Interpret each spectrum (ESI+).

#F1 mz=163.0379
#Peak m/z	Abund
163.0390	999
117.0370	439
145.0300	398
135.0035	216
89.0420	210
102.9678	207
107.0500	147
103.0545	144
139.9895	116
Tentative composition C9H7O3+. Elutes at 102 s.

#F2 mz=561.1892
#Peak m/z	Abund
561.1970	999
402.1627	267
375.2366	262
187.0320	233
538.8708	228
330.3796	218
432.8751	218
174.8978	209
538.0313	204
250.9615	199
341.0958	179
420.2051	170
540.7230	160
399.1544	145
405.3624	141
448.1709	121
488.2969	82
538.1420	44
Tentative composition C26H34NaO12+. This scan alone may not settle the call. Some main peaks are unassigned, so the spectrum may be mixed. Elutes at 134 s.

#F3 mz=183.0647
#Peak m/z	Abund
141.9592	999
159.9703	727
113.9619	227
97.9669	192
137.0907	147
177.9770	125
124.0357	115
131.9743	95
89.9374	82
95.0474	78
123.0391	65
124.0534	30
Reads as inorganic or metal-containing ion. Estimated probability 0.80. Elutes at 149 s.

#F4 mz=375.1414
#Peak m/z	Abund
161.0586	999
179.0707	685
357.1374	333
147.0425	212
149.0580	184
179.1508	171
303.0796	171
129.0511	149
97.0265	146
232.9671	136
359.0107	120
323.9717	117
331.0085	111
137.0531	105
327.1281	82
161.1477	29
Tentative composition C20H23O7+. This scan alone may not settle the call. Estimated probability 0.72. Elutes at 180 s.
Peak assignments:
- m/z 147.0425 C9H7O2+
- m/z 161.0586 C10H9O2+
- m/z 179.0707 C10H11O3+ (loss of C10H12O4)

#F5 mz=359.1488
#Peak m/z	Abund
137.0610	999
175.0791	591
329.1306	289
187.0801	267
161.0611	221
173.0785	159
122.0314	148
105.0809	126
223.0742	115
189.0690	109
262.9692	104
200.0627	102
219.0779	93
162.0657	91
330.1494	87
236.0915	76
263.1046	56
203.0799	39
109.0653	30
C20H23O6+; most likely C20H22O6 as [M+H]+. No structure assigned. Some main peaks are unassigned, so the spectrum may be mixed. Elutes at 199 s.

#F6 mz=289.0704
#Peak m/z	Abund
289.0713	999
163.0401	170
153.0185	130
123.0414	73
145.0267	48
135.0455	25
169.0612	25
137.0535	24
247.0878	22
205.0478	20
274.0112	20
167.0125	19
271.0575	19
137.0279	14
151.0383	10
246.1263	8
Tentative composition C15H13O6+. The call may need more than this one scan. Elutes at 202 s.

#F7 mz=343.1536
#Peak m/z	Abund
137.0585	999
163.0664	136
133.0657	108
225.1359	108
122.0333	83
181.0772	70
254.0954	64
Tentative composition C20H23O5+. Estimated probability 0.85. Elutes at 205 s.
Possible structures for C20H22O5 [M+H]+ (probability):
- Tetrahydrodemethoxydiferuloylmethane, COc1cc(CCC(=O)CC(=O)CCc2ccc(O)cc2)ccc1O 17%
- something else 83%
Peak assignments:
- m/z 133.0657 C9H9O+
- m/z 137.0585 C8H9O2+

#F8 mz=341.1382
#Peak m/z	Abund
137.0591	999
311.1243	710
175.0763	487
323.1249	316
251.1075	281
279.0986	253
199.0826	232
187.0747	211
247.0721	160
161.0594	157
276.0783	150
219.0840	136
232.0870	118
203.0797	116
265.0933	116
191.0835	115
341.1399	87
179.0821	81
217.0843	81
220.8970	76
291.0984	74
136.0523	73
Likely pinoresinol, COc1cc(C2OCC3C(c4ccc(O)c(OC)c4)OCC23)ccc1O or a close isomer (C20H22O6, [M+H-H2O]+). Estimated probability 0.82. Elutes at 251 s.
Possible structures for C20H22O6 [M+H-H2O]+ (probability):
- pinoresinol, COc1cc(C2OCC3C(c4ccc(O)c(OC)c4)OCC23)ccc1O 48%
- Dehydrodiconiferyl alcohol, COc1cc(C2Oc3c(OC)cc(C=CCO)cc3C2CO)ccc1O 10%
- COc1cc(C2Oc3cc(C=CCO)cc(OC)c3C2CO)ccc1O 4%
- Sanshodiol, COc1cc(C2OCC(Cc3ccc4c(c3)OCO4)C2CO)ccc1O 4%
- COc1ccc(C2OCC3C(c4ccc(OC)c(O)c4)OCC23)cc1O 3%
- something else 31%
Peak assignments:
- m/z 137.0591 C8H9O2+
- m/z 161.0594 C10H9O2+ (loss of C10H12O3)
- m/z 175.0763 C11H11O2+ (loss of C9H10O3)
- m/z 187.0747 C12H11O2+ (loss of C8H10O3)
- m/z 217.0843 C13H13O3+ (loss of C7H8O2)
- m/z 232.0870 C17H12O+•
- m/z 251.1075 C17H15O2+ (loss of C3H6O3)
- m/z 276.0783 C18H12O3+•
- m/z 323.1249 C20H19O4+ (loss of H2O)
- m/z 341.1399 precursor

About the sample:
Sample origin: Rosmarinus officinalis
Mass spectrometer: Maxis II qTOF
Sample: material: stem; method: Maxis II qTOF; setting: plant zone 7
Project: Rosmarinus officinalis - Rosemary plant - 3D molecular cartography
